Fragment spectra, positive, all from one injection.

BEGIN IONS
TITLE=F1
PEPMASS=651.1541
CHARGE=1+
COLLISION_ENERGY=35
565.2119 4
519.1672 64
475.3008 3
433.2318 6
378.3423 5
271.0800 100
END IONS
The ion is C29H31O17+. A better scan would help confirm this. RT 52.2 min.

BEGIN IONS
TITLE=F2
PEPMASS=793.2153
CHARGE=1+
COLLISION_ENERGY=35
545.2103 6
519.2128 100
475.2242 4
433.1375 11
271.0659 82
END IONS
Tentative composition C34H42NaO20+. RT 52.3 min.
Assigned peaks: m/z 271.0659 C8H15O10+

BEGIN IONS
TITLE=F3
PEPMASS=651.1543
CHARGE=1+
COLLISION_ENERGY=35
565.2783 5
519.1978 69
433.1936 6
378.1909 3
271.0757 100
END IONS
The ion is C29H31O17+. A better scan would help confirm this. RT 52.1 min.
Assigned peaks: m/z 271.0757 C19H11O2+

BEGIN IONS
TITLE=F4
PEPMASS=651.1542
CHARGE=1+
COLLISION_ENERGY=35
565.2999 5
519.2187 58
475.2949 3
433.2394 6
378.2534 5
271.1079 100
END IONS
The ion is C29H31O17+. A better scan would help confirm this. Much of the strong signal is not assigned to this ion. RT 52.1 min.

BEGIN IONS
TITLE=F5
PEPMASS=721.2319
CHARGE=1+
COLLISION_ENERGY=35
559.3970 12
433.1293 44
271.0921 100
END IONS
Tentative formulas, best first: C29H41N2O19+, score 0.14. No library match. RT 52.2 min.

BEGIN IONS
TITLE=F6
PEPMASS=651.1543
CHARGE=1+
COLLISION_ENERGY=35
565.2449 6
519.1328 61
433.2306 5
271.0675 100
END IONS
The ion is C29H31O17+. A better scan would help confirm this. RT 51.8 min.

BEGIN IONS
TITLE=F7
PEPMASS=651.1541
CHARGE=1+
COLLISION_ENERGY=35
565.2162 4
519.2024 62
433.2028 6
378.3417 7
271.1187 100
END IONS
The ion is C29H31O17+. A better scan would help confirm this. RT 52.3 min.
Assigned peaks: m/z 271.1187 C13H19O6+

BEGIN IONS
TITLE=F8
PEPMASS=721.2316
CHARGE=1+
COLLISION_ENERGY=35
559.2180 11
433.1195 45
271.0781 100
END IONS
Tentative formulas, best first: C32H42NaO17+, score 0.58. If right, neutral C32H42O17, [M+Na]+. Assuming C32H42NaO17+: peaks explained: 559.2180 C29H35O11+, 433.1195 C14H25O15+, 271.0781 C10H16NaO7+. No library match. RT 52.0 min.

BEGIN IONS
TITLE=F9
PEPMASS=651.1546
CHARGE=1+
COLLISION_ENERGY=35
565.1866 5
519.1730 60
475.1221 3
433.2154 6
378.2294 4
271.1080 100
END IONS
The ion is C29H31O17+. A better scan would help confirm this. Much of the strong signal is not assigned to this ion. RT 52.2 min.

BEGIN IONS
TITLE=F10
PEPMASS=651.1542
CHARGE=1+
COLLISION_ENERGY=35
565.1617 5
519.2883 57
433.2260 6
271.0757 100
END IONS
The ion is C29H31O17+. A better scan would help confirm this. RT 51.9 min.
Assigned peaks: m/z 271.0757 C19H11O2+

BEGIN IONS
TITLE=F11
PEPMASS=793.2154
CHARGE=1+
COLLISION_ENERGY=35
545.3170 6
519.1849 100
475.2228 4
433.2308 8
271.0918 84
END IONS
Tentative composition C34H42NaO20+. A better scan would help confirm this. RT 52.2 min.

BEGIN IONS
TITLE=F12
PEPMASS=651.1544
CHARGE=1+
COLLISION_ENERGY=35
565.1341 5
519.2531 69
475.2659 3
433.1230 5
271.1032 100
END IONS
The ion is C29H31O17+. A better scan would help confirm this. RT 51.8 min.
Assigned peaks: m/z 271.1032 C9H19O9+

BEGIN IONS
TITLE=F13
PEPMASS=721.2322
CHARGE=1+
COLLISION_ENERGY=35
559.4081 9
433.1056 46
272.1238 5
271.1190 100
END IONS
Tentative formulas, best first: C28H42N4O16P+, score 0.10. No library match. RT 51.9 min.

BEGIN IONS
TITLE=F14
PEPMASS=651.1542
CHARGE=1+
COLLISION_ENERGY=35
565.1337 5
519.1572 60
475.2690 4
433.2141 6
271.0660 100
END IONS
The ion is C29H31O17+. A better scan would help confirm this. RT 51.8 min.
Assigned peaks: m/z 271.0660 C8H15O10+

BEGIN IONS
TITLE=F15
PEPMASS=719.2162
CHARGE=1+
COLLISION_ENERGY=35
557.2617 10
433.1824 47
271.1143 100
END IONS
Tentative formulas, best first: C33H44NaO12S2+, score 0.35. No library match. RT 51.8 min.

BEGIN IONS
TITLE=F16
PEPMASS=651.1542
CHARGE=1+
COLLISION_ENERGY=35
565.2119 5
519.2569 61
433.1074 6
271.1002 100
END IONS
The ion is C29H31O17+. A better scan would help confirm this. RT 52.0 min.

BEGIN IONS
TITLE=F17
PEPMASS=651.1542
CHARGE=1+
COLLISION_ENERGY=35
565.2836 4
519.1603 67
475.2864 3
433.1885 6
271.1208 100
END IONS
The ion is C29H31O17+. A better scan would help confirm this. Much of the strong signal is not assigned to this ion. RT 51.7 min.

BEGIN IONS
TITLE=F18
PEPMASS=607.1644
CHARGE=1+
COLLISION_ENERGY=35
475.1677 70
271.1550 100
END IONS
Tentative composition C28H31O15+. A better scan would help confirm this. RT 51.8 min.
Assigned peaks: m/z 271.1550 C14H23O5+

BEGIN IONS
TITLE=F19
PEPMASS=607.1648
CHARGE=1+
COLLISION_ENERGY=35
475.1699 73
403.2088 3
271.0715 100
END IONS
Tentative composition C28H31O15+. A better scan would help confirm this. Much of the strong signal is not assigned to this ion. RT 51.9 min.

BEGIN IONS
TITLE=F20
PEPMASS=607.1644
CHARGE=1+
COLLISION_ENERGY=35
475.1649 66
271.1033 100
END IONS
Tentative composition C28H31O15+. A better scan would help confirm this. RT 51.8 min.
Assigned peaks: m/z 271.1033 C9H19O9+

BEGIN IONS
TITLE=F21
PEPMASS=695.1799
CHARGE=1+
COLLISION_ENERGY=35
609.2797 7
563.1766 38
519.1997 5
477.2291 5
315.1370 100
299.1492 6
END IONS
Tentative formulas, best first: C31H35O18+, score 0.76. If right, neutral C31H34O18, [M+H]+. Assuming C31H35O18+: fragment formulas: 563.1766 C27H31O13+, 315.1370 C22H19O2+, 299.1492 C15H23O6+. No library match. RT 51.9 min.

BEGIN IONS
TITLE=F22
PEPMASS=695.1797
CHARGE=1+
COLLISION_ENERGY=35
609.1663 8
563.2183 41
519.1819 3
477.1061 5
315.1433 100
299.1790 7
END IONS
Tentative formulas, best first: C25H36N4O17P+, score 0.09. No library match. RT 52.0 min.

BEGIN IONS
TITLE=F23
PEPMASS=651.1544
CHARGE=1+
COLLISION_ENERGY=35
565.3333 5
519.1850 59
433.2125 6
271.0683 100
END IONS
The ion is C29H31O17+. A better scan would help confirm this. RT 51.7 min.

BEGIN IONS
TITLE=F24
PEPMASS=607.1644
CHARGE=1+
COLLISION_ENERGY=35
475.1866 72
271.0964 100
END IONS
Tentative composition C28H31O15+. A better scan would help confirm this. RT 51.8 min.
Assigned peaks: m/z 271.0964 C16H15O4+

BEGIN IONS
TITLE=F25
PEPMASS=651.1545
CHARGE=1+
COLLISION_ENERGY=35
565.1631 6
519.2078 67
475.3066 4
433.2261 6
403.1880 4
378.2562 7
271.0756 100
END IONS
The ion is C29H31O17+. A better scan would help confirm this. RT 52.2 min.
Assigned peaks: m/z 271.0756 C19H11O2+

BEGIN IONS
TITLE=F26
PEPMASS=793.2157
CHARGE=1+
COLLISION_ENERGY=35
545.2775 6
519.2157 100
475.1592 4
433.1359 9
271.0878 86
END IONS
Tentative composition C34H42NaO20+. A better scan would help confirm this. RT 52.3 min.
Assigned peaks: m/z 433.1359 C18H25O12+

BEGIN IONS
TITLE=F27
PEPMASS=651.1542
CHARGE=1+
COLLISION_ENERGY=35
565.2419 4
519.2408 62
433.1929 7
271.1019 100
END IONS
The ion is C29H31O17+. A better scan would help confirm this. RT 51.9 min.
Assigned peaks: m/z 271.1019 C9H19O9+

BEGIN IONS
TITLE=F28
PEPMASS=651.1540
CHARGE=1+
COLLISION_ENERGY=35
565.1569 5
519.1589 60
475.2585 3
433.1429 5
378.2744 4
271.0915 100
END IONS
The ion is C29H31O17+. A better scan would help confirm this. Much of the strong signal is not assigned to this ion. RT 52.2 min.

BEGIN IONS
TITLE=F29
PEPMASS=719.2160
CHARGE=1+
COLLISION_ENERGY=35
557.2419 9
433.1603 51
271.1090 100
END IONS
Tentative formulas, best first: C45H36O7P+, score 0.21. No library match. RT 51.7 min.

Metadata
Listed for the study as a whole: Petroselinum crispum, blank sample
Instrument: LTQ-FT (Thermo Fisher Scientific)
Sample metadata: treatment: cultivation shelf grown; tissue: root; organism: Petroselinum crispum; cultivar: Paramount
Title: LC-MS analysis of parsley
